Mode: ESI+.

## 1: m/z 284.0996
275.1174 6
260.9697 6
248.9436 9
247.2469 7
243.2313 9
239.1423 9
205.8967 6
184.9583 9
177.0158 9
168.9268 8
167.1475 7
153.0520 8
152.0568 100 C5H6N5O+
134.9957 9
132.0428 9
120.9794 12
113.1318 11
97.0606 7
Interpretation: Ion C10H14N5O5+, likely [M+H]+ of C10H13N5O5; structure open. This scan alone may not settle the call. (p = 0.89). tR 50 s.
Chance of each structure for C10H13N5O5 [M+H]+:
- Guanosine, Nc1nc2c(ncn2C2OC(CO)C(O)C2O)c(=O)[nH]1 (0.09)
- Nc1[nH]c(=O)nc2c1ncn2C1(O)C(O)COC1CO (0.03)
- not listed (0.88)

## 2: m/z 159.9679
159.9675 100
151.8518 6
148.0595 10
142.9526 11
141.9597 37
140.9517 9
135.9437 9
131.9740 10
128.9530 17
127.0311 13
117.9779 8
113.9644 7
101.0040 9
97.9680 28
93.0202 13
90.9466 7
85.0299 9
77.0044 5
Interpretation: Likely inorganic or metal-containing ion. (p = 0.65). tR 45 s.

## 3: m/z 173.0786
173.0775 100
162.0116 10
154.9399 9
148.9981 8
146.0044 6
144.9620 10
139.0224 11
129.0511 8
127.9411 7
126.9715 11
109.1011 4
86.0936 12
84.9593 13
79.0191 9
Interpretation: Likely inorganic or metal-containing ion. This scan alone may not settle the call. (p = 0.67). tR 39 s.

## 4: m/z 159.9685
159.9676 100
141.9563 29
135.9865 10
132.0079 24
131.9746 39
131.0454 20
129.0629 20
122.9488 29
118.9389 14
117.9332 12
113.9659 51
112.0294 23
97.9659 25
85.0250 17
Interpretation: Likely inorganic or metal-containing ion. (p = 0.65). tR 48 s.

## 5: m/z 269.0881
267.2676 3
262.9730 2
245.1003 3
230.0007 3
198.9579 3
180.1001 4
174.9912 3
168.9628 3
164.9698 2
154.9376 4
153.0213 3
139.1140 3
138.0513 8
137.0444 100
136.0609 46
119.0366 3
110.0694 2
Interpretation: Likely Inosine, O=c1nc[nH]c2c1ncn2C1OC(CO)C(O)C1O (C10H12N4O5, [M+H]+). Class: Purine nucleosides. (p = 0.89). tR 35 s.
Chance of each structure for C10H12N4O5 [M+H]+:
- Inosine, O=c1nc[nH]c2c1ncn2C1OC(CO)C(O)C1O (0.89)
- not listed (0.11)

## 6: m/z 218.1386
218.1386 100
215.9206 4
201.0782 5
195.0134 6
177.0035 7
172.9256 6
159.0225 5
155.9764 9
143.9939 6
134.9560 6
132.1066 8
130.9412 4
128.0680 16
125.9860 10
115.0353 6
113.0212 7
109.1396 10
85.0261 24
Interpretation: Best ion formula, uncertain: C10H20NO4+. tR 31 s.

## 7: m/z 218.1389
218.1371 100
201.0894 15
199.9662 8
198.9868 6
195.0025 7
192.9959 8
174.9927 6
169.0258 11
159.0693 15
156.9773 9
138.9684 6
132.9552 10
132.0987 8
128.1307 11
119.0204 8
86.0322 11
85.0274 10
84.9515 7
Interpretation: Best ion formula, uncertain: C10H20NO4+. This scan alone may not settle the call. tR 34 s.

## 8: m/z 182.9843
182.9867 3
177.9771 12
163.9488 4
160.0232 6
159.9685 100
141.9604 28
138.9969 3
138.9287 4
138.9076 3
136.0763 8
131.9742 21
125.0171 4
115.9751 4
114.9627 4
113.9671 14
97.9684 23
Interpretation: Likely inorganic or metal-containing ion. (p = 0.80). tR 49 s.

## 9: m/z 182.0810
182.0809 100 precursor
166.0548 3
165.0537 74 C9H9O3+
165.0171 4
159.9680 12
155.0287 4
147.0680 3
147.0429 15 C9H7O2+
141.9585 4
141.0146 11
137.0776 11
136.0746 68 C8H10NO+ tyrosine immonium
134.9932 3
123.0446 33
119.0493 9 C8H7O+
115.9803 3
91.0366 5
83.9934 5
Interpretation: C9H11NO3, seen as [M+H]+; assigned to Tyrosine, NC(Cc1ccc(O)cc1)C(=O)O. Class: Carboxylic acids and derivatives. This scan alone may not settle the call. (p = 0.91). tR 25 s.
Chance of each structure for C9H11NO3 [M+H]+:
- Tyrosine, NC(Cc1ccc(O)cc1)C(=O)O (0.91)
- not listed (0.09)

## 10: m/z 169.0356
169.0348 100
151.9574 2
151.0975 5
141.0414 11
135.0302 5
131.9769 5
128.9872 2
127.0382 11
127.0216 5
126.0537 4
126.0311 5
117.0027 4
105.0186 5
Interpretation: Best ion formula, uncertain: C5H5N4O3+. tR 30 s.

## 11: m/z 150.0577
150.0580 100 precursor
146.0276 3
134.0345 4
133.0315 64 C5H9O2S+
132.9771 3
119.0248 6
104.9984 3
104.0516 61 C4H10NS+
102.0505 5
101.0239 4
84.0440 4 C4H6NO+
Interpretation: Likely Methionine, CSCCC(N)C(=O)O (C5H11NO2S, [M+H]+). Class: Carboxylic acids and derivatives. This scan alone may not settle the call. (p = 0.83). tR 23 s.
Chance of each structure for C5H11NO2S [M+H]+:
- Methionine, CSCCC(N)C(=O)O (0.83)
- not listed (0.17)

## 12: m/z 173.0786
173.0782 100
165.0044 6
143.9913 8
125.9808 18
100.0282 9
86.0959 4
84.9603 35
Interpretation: Likely inorganic or metal-containing ion. This scan alone may not settle the call. (p = 0.71). tR 36 s.

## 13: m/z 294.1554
294.1591 25
276.1425 100 C12H22NO6+
275.8828 9
263.8782 11
258.1371 8
248.1384 11
236.0601 9
234.0292 9
224.0254 12
220.0802 8 C8H14NO6+
216.0014 9
189.0235 8
174.9925 8
171.1185 8
162.0782 11
146.0595 8 C9H8NO+
116.1074 8 C6H14NO+
86.0972 13
Interpretation: Best ion formula, uncertain: C12H24NO7+. (p = 0.57). tR 46 s.

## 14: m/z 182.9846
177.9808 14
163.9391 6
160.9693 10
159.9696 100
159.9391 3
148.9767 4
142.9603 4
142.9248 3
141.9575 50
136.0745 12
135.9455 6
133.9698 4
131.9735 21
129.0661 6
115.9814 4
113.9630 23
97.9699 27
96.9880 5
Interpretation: Likely inorganic or metal-containing ion. (p = 0.80). tR 46 s.

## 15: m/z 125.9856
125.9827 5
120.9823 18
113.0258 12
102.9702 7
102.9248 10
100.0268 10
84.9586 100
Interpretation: Likely calcium adduct ion: CaC3H4NO2+. (p = 0.65). tR 38 s.

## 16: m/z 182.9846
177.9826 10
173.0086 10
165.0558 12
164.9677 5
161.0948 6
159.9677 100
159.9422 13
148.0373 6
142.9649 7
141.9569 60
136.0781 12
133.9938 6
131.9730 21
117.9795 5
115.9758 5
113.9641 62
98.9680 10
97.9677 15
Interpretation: Likely inorganic or metal-containing ion. (p = 0.80). tR 44 s.

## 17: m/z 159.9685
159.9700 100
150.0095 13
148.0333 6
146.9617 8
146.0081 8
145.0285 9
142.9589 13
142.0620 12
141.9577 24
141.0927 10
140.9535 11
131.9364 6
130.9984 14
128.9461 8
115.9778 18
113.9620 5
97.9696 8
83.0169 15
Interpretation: Mass differences fit H2O to 141.9577, C2H4 to 131.9364, CO2 to 115.9778, CH2O2 to 113.9620. tR 46 s.

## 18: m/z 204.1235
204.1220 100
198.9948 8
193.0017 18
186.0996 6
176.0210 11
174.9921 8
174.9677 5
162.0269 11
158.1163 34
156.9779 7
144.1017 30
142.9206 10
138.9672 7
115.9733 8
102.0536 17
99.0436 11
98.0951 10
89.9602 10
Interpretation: Best ion formula, uncertain: C9H18NO4+. tR 37 s.

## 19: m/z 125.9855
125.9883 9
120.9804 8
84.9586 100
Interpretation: Likely calcium adduct ion: CaC3H4NO2+. This scan alone may not settle the call. (p = 0.75). tR 42 s.

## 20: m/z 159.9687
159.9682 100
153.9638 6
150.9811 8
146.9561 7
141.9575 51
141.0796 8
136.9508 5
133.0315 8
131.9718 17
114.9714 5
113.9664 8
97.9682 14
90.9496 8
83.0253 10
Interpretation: Likely inorganic or metal-containing ion. (p = 0.65). tR 44 s.

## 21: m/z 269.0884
252.9366 6
248.9201 3
240.9179 3
229.1262 4
226.9684 3
212.1040 2
204.9694 4
183.0020 6
138.0518 4
137.0450 100 C5H5N4O+ (*n1cnc2c(=O)nc[nH]c21)
136.0606 32 C4H10NO4+
130.9759 3
86.0969 5
Interpretation: Likely Inosine, O=c1nc[nH]c2c1ncn2C1OC(CO)C(O)C1O (C10H12N4O5, [M+H]+). Class: Purine nucleosides. (p = 0.89). tR 35 s.
Chance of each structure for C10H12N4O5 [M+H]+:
- Inosine, O=c1nc[nH]c2c1ncn2C1OC(CO)C(O)C1O (0.89)
- not listed (0.11)

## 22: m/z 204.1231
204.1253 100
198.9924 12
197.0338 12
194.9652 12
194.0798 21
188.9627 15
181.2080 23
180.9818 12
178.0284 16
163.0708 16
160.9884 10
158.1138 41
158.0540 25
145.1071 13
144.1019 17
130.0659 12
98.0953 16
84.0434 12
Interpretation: Mass differences fit C2H4O2 to 144.1019. By mass alone: 144.1019 C7H14NO2+, 98.0953 C6H12N+, 84.0434 C4H6NO+. Often a marker: 84.0434 (glutamate or glutamine fragment); isomers are possible. tR 39 s.

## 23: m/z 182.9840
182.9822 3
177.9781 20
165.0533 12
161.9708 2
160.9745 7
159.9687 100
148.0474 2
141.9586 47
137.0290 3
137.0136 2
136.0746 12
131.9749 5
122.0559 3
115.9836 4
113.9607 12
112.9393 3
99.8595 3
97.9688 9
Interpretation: Likely inorganic or metal-containing ion. (p = 0.80). tR 43 s.

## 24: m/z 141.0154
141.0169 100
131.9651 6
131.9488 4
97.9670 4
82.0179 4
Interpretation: Likely inorganic or metal-containing ion. (p = 0.65). tR 24 s.

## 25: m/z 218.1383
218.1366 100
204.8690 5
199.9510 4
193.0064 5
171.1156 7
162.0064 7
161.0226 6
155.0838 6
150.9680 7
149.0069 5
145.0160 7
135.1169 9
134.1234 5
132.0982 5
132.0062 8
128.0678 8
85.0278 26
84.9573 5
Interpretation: Ion formula C10H20NO4+; adduct and structure open. tR 33 s.

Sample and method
Sample origin: Mus musculus
Mass spectrometer: maXis
Study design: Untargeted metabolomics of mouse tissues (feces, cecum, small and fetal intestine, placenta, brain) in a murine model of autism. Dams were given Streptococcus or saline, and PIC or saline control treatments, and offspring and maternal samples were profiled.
Title: CalTech murine model autism study
